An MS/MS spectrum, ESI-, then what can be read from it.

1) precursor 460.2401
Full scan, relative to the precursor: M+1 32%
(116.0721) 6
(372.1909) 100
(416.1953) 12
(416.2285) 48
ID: Small ions: 116.0721 C5H10NO2-. Formula: undetermined. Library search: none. Observed at 307 s. CE 30.

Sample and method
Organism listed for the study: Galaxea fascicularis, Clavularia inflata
Acquired on: ABI Sciex 6600 TripleTOF
Time: 72 h
Material: whole coral holobiont
Method: HILIC, negative mode
Treatment: control (27 °C)
Run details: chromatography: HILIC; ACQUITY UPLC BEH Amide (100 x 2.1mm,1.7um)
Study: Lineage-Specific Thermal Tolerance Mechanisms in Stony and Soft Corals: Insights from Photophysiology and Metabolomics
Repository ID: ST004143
